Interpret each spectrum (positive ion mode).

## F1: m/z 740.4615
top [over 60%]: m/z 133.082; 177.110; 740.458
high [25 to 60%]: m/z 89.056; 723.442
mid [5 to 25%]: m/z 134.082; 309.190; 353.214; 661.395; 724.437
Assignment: Best ion formula, uncertain: C32H70NO17+. Elutes at 3.7 min.

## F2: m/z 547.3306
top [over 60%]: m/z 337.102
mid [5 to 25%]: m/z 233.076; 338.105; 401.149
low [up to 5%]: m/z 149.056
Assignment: Best ion formula, uncertain: C24H51O13+. This ion alone may not settle the call. Some main peaks are unassigned, so the spectrum may be mixed. Elutes at 3.5 min.

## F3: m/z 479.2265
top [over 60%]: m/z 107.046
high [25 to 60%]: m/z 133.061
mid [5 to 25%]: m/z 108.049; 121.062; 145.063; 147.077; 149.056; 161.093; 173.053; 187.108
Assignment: Ion formula C25H35O9+; adduct and structure open. A better scan would help confirm this. Some main peaks are unassigned, so the spectrum may be mixed. Elutes at 3.9 min.

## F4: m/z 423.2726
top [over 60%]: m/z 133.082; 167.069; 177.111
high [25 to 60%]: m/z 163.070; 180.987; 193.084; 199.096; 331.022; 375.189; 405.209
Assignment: Best ion formula, uncertain: C24H39O6+. A better scan would help confirm this. Some main peaks are unassigned, so the spectrum may be mixed. Elutes at 3.8 min.

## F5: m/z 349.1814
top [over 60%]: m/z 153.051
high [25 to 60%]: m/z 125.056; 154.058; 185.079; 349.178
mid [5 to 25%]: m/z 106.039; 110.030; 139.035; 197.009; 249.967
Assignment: Tentatively heptaethylene glycol, OCCOCCOCCOCCOCCOCCOCCO or a related isomer (C14H30O8, [M+Na]+). This ion alone may not settle the call. Elutes at 3.0 min.
Peak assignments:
  349.178 = precursor
  185.079 = C7H14NaO4+
  125.056 = C5H10NaO2+

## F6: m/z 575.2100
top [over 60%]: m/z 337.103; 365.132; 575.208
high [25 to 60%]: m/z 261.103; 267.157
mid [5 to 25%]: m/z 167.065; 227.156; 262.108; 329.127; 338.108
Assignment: Best ion formula, uncertain: C27H36NaO12+. A better scan would help confirm this. Elutes at 3.6 min.

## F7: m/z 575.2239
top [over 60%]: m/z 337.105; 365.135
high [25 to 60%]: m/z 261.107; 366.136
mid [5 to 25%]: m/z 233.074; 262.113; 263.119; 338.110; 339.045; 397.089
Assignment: Ion C31H36NaO9+, likely [M+Na]+ of C31H36O9; structure open. Elutes at 2.8 min.
Peak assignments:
  339.045 = C16H12NaO7+

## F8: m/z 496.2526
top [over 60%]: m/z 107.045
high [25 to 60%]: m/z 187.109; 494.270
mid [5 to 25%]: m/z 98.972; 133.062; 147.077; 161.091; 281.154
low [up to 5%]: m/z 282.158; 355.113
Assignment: Ion formula C25H38NO9+; adduct and structure open. A better scan would help confirm this. Some main peaks are unassigned, so the spectrum may be mixed. Elutes at 4.0 min.

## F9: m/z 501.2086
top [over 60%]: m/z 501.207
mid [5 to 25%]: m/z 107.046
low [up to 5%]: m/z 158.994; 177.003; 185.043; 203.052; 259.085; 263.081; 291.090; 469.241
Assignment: Best ion formula, uncertain: C25H34NaO9+. A better scan would help confirm this. Elutes at 3.9 min.

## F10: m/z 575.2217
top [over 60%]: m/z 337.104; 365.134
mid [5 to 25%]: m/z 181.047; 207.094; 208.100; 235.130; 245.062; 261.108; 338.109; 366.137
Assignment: Ion C31H36NaO9+, likely [M+Na]+ of C31H36O9; structure open. Elutes at 3.4 min.
Peak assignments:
  365.134 = C20H22NaO5+
  337.104 = C18H18NaO5+
  245.062 = C8H14NaO7+
  235.130 = C12H20NaO3+
  181.047 = C7H10NaO4+

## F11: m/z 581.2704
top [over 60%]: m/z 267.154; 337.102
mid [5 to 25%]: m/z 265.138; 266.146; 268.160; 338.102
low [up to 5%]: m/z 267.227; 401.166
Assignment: Best ion formula, uncertain: C31H42NaO9+. A better scan would help confirm this. Elutes at 3.5 min.

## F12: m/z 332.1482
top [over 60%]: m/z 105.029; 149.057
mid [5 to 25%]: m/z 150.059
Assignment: Ion formula C18H22NO5+; adduct and structure open. A better scan would help confirm this. Some main peaks are unassigned, so the spectrum may be mixed. Elutes at 2.8 min.

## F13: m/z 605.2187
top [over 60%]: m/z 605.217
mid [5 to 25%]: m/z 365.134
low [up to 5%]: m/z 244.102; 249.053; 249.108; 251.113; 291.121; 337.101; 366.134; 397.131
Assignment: Tentatively Lyoniresinol 9'-glucoside, COc1cc(C2c3c(cc(OC)c(O)c3OC)CC(CO)C2COC2OC(CO)C(O)C(O)C2O)cc(OC)c1O or a related isomer (C28H38O13, [M+Na]+). A better scan would help confirm this. Elutes at 3.4 min.
Peak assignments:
  605.217 = precursor
  365.134 = C20H22NaO5+
  291.121 = C16H19O5+
  251.113 = C10H19O7+
  249.108 = C12H18NaO4+
  249.053 = C16H9O3+
Ranked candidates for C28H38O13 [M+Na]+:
  0.57 Lyoniresinol 9'-glucoside, COc1cc(C2c3c(cc(OC)c(O)c3OC)CC(CO)C2COC2OC(CO)C(O)C(O)C2O)cc(OC)c1O
  0.43 other

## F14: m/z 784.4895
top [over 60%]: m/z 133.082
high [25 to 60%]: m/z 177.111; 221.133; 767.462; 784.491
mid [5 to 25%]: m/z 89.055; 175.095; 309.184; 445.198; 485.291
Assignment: Best ion formula, uncertain: C34H74NO18+. Elutes at 3.8 min.
Peak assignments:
  784.491 = precursor
  767.462 = C34H71O18+
  309.184 = C21H25O2+
  221.133 = C17H17+
  177.111 = C8H17O4+
  175.095 = C8H15O4+

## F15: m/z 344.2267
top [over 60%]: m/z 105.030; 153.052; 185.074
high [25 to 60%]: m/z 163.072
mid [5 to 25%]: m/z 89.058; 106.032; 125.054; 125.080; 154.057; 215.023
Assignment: Best ion formula, uncertain: C14H34NO8+. A better scan would help confirm this. Some main peaks are unassigned, so the spectrum may be mixed. Elutes at 3.0 min.

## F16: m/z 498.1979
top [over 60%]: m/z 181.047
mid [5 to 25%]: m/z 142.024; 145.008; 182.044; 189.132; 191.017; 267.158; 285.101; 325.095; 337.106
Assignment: Best ion formula, uncertain: C23H32NO11+. A better scan would help confirm this. Some main peaks are unassigned, so the spectrum may be mixed. Elutes at 3.7 min.

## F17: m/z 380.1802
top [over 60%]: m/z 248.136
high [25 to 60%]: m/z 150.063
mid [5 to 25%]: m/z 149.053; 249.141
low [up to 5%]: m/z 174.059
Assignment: Tentatively CCCCCC(=O)Cc1cnc2ccn(C3OC(CO)C(O)C3O)c(=O)n12 (C18H25N3O6, [M+H]+). A better scan would help confirm this. Elutes at 3.8 min.
Ranked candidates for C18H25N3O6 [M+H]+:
  0.54 CCCCCC(=O)Cc1cnc2ccn(C3OC(CO)C(O)C3O)c(=O)n12
  0.46 other

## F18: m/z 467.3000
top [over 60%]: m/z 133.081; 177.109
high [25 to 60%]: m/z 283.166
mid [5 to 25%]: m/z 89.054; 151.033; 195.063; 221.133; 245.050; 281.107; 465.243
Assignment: Best ion formula, uncertain: C26H43O7+. A better scan would help confirm this. Some main peaks are unassigned, so the spectrum may be mixed. Elutes at 3.9 min.

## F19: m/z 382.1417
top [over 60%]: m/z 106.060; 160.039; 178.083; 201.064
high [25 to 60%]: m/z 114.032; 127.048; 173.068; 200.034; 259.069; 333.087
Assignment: Best ion formula, uncertain: C17H24N3O5S+. A better scan would help confirm this. Elutes at 3.4 min.
Peak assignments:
  201.064 = C11H9N2O2+
  200.034 = C11H6NO3+
  160.039 = C9H6NO2+

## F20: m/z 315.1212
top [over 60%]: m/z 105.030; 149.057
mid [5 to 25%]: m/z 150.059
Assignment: Ion formula C18H19O5+; adduct and structure open. A better scan would help confirm this. Some main peaks are unassigned, so the spectrum may be mixed. Elutes at 3.3 min.

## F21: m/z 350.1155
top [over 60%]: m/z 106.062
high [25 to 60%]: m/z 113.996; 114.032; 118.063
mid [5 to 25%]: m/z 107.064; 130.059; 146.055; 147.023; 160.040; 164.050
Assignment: Tentatively Ampicillin, CC1(C)SC2C(NC(=O)C(N)c3ccccc3)C(=O)N2C1C(=O)O or a related isomer (C16H19N3O4S, [M+H]+). Elutes at 3.1 min.
Peak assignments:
  146.055 = C4H8N3O3+
Ranked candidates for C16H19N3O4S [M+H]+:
  0.38 Ampicillin, CC1(C)SC2C(NC(=O)C(N)c3ccccc3)C(=O)N2C1C(=O)O
  0.62 other

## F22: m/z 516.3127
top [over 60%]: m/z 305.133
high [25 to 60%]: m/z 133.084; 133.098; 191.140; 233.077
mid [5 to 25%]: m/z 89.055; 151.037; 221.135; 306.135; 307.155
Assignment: No confident formula. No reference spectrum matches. Elutes at 4.1 min.

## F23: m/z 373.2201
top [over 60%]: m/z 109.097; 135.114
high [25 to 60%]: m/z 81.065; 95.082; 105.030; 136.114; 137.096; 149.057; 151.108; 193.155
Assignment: Ion formula C19H33O7+; adduct and structure open. A better scan would help confirm this. Some main peaks are unassigned, so the spectrum may be mixed. Elutes at 3.8 min.

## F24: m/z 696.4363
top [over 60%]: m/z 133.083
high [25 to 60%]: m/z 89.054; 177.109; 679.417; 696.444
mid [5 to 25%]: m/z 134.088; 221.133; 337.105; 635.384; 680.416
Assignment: Best ion formula, uncertain: C30H66NO16+. Some main peaks are unassigned, so the spectrum may be mixed. Elutes at 3.7 min.

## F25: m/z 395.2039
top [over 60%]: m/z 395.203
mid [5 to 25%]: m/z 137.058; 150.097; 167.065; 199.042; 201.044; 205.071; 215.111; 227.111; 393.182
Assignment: Best ion formula, uncertain: C19H32NaO7+. This ion alone may not settle the call. Elutes at 3.8 min.

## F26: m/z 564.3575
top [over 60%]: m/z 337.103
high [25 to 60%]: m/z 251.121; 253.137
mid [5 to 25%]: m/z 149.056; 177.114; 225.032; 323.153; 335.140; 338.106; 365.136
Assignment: Best ion formula, uncertain: C24H54NO13+. A better scan would help confirm this. Some main peaks are unassigned, so the spectrum may be mixed. Elutes at 3.3 min.

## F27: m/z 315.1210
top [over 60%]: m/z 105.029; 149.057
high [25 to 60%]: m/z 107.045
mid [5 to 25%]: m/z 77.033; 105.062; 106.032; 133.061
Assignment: Ion formula C18H19O5+; adduct and structure open. A better scan would help confirm this. Some main peaks are unassigned, so the spectrum may be mixed. Elutes at 3.9 min.

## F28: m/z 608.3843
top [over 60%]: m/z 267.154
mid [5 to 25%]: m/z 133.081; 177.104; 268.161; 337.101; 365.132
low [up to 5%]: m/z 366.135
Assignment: Best ion formula, uncertain: C26H58NO14+. A better scan would help confirm this. Some main peaks are unassigned, so the spectrum may be mixed. Elutes at 3.6 min.

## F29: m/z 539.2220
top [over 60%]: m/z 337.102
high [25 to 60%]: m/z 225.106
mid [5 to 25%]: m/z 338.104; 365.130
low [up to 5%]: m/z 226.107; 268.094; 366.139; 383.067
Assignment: Best ion formula, uncertain: C28H36NaO9+. A better scan would help confirm this. Elutes at 2.9 min.

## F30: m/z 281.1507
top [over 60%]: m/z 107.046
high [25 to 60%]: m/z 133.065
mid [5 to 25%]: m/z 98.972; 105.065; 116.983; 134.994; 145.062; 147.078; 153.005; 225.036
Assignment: Best ion formula, uncertain: C17H22NaO2+. A better scan would help confirm this. Elutes at 3.9 min.
Peak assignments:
  147.078 = C8H12NaO+
  145.062 = C8H10NaO+
  133.065 = C9H9O+
  107.046 = C5H8NaO+

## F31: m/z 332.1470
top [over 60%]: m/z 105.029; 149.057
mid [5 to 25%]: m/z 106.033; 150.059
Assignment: Best ion formula, uncertain: C18H22NO5+. A better scan would help confirm this. Some main peaks are unassigned, so the spectrum may be mixed. Elutes at 3.8 min.

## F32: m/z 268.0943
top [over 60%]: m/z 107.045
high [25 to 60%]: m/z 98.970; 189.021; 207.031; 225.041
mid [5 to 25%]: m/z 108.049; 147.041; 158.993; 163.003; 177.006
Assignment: Best ion formula, uncertain: C16H14NO3+. A better scan would help confirm this. Some main peaks are unassigned, so the spectrum may be mixed. Elutes at 3.9 min.

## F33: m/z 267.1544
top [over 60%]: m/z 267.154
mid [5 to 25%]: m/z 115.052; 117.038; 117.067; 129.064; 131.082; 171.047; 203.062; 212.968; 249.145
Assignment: No confident formula. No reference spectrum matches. Elutes at 3.6 min.

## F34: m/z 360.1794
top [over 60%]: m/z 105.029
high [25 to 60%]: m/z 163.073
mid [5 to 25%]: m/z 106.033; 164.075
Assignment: Ion formula C20H26NO5+; adduct and structure open. A better scan would help confirm this. Some main peaks are unassigned, so the spectrum may be mixed. Elutes at 3.9 min.

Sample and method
Organism: Homo sapiens
Acquired on: maXis
Study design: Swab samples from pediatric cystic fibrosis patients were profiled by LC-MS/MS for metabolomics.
Clinical group: pediatric cystic fibrosis
Method: maXis LC-MS/MS
Dataset: Pediatric CF samples
